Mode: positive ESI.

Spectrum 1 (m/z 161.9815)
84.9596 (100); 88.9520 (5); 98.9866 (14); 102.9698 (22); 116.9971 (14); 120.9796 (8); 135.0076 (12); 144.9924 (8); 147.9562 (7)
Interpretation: Likely inorganic or metal-containing ion. RT 1.7 min.

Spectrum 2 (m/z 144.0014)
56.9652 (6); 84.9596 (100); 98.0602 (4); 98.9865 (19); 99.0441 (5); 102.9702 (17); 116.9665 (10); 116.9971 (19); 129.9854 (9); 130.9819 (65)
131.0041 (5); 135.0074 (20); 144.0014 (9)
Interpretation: Likely inorganic or metal-containing ion. RT 1.6 min.

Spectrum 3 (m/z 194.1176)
58.0656 (6) [C3H8N+]; 84.9597 (26); 102.9701 (4); 103.9390 (2); 131.0015 (2); 135.0440 (42) [C8H7O2+ loss of C3H9N]; 144.9915 (2); 147.9670 (3); 148.9743 (7); 149.0121 (3)
163.0028 (4); 165.9771 (2); 166.9861 (3); 176.9790 (7); 179.9571 (4); 194.1176 (100) [C11H16NO2+ (precursor)]
Interpretation: C11H16NO2+; most likely C11H15NO2 as [M+H]+. No structure assigned. This scan alone may not settle the call. RT 1.7 min.
Ranked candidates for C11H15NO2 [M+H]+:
- 1,3-Benzodioxolylbutanamine, CCC(N)Cc1ccc2c(c1)OCO2: 0.06
- CCC(N)Cc1ccc2cc1OCO2: 0.05
- CNC(C)Cc1cccc(C(=O)O)c1 (in silico): 0.03
- other: 0.86

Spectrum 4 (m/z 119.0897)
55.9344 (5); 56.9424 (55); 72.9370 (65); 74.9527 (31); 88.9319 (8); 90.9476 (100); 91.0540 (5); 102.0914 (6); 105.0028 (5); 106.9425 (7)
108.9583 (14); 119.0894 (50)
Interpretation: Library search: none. No formula scored well. RT 1.8 min.

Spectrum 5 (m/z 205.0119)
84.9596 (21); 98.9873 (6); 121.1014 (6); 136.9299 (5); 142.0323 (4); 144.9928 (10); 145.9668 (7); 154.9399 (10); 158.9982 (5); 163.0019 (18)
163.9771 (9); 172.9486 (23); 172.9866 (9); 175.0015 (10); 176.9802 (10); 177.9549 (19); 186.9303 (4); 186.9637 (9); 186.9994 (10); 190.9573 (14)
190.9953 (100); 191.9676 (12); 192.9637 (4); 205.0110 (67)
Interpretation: Likely inorganic or metal-containing ion. RT 1.7 min.

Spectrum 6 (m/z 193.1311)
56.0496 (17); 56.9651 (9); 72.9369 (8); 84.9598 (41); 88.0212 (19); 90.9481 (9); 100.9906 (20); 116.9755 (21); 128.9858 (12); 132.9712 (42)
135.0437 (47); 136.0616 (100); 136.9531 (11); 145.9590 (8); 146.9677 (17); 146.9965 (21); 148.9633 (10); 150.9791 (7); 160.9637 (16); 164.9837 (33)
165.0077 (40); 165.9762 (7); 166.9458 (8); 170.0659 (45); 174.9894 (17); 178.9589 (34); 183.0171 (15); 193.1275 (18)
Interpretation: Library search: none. No formula scored well. RT 2.2 min.

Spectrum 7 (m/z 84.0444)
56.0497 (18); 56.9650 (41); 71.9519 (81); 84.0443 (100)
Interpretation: Ion formula C4H6NO+; adduct and structure open. Possibly formed in the source. RT 2.1 min.

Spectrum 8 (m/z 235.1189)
57.0704 (1) [C4H9+]; 70.0652 (5) [C4H8N+ pyrrolinium (proline/pyrrolidine immonium)]; 110.0712 (17) [C5H8N3+ histidine immonium]; 138.0664 (1) [C6H8N3O+ loss of C5H7NO]; 162.1032 (3) [C9H12N3+ loss of C2H3NO2]; 163.0268 (1); 166.0620 (3); 179.1068 (1); 186.9725 (1); 188.9583 (1)
190.9683 (2); 191.9680 (2); 204.9839 (3); 205.9840 (2); 207.0554 (2); 207.1233 (3) [C10H15N4O+ loss of CO]; 217.1078 (2) [C11H13N4O+ loss of H2O]; 218.8670 (1); 220.9812 (3); 221.9779 (2)
224.9735 (1); 235.1192 (100) [C11H15N4O2+ (precursor)]
Interpretation: Likely Cyclo(his-pro), O=C1C(Cc2cnc[nH]2)N=C(O)C2CCCN12 (C11H14N4O2, [M+H]+). RT 1.7 min.
Ranked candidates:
- Cyclo(his-pro), O=C1C(Cc2cnc[nH]2)N=C(O)C2CCCN12 as [M+H]+: 0.84
- Histidylproline, NC(Cc1c[nH]cn1)C(=O)N1CCCC1C(=O)O as [M+H-H2O]+: 0.04
- other: 0.12

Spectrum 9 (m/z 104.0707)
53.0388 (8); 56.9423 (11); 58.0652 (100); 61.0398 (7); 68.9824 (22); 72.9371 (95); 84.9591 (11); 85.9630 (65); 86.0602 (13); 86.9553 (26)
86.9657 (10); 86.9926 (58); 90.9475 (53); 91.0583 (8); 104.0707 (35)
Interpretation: C4H10NO2+; most likely C4H9NO2 as [M+H]+. No structure assigned. Much of the strong signal is not assigned to this ion. RT 2.1 min.

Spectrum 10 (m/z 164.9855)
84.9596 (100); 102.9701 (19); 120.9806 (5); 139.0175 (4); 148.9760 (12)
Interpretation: Likely inorganic or metal-containing ion. RT 1.7 min.

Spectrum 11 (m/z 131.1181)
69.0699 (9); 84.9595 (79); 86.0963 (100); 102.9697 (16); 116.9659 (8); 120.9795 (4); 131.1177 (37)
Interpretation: Likely inorganic or metal-containing ion. RT 1.8 min.

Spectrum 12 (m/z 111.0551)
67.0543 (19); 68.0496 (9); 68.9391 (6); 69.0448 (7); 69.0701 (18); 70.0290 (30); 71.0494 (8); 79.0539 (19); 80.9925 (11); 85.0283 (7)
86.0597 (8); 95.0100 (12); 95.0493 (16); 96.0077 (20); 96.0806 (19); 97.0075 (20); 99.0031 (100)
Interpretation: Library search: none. No formula scored well. RT 2.2 min.

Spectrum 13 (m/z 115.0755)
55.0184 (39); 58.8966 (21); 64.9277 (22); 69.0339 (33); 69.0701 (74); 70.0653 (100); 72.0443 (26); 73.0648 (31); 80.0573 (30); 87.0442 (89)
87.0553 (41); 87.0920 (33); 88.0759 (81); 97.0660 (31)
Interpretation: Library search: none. No formula scored well. Mass differences fit H2O to 97.0660, C2H4 to 87.0442, CH2O2 to 69.0701, C2H6O to 69.0339. RT 1.8 min.

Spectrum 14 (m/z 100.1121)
55.0180 (14); 55.0544 (65) [C4H7+ loss of C2H7N]; 56.0496 (15) [C3H6N+ loss of C3H8]; 59.0493 (12); 64.9272 (10); 72.0442 (16); 72.0522 (6); 73.0283 (8); 82.0289 (11); 82.0646 (9)
83.0130 (31); 83.0489 (24); 83.0856 (100) [C6H11+ loss of NH3]; 85.8683 (6); 100.1119 (41) [C6H14N+ (precursor)]
Interpretation: [M+H]+ of C6H13N; best candidate, uncertain: Cyclohexylamine, NC1CCCCC1. The call may need more than this one scan. RT 2.2 min.
Ranked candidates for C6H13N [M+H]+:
- Cyclohexylamine, NC1CCCCC1: 0.55
- other: 0.45

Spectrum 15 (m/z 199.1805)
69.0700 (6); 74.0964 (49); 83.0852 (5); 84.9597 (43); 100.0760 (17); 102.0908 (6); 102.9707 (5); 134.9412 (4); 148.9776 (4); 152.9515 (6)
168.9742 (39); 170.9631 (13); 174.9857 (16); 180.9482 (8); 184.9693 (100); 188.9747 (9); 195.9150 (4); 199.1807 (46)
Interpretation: C11H23N2O+; most likely C11H22N2O as [M+H]+. No structure assigned. Much of the strong signal is not assigned to this ion. RT 1.8 min.

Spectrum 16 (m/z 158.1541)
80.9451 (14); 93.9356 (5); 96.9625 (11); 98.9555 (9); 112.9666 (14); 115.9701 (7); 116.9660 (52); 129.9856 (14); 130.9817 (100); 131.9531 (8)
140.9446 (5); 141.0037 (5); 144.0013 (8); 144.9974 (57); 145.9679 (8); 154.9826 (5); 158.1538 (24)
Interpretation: Tentative composition C9H20NO+. This scan alone may not settle the call. Much of the strong signal is not assigned to this ion. RT 1.6 min.

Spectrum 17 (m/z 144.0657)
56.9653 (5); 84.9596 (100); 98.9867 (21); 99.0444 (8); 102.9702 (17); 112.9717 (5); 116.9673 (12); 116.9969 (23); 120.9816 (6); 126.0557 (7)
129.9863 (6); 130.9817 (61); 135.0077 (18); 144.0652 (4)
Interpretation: Tentative composition C6H10NO3+. The call may need more than this one scan. Much of the strong signal is not assigned to this ion. RT 1.8 min.

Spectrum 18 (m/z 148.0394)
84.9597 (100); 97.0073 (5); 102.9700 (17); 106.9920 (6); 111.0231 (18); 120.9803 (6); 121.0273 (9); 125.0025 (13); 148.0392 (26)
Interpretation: Probably not a sample metabolite as such: calcium adduct ion, CaC2H10N3O2+. RT 1.8 min.

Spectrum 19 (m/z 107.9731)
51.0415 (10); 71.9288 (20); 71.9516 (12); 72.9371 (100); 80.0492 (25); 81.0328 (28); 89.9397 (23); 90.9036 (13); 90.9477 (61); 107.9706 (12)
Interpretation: Likely inorganic or metal-containing ion. RT 1.7 min.

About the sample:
Source: Mus musculus
Acquired on: Q Exactive HF
Material: pancreatic islets
Data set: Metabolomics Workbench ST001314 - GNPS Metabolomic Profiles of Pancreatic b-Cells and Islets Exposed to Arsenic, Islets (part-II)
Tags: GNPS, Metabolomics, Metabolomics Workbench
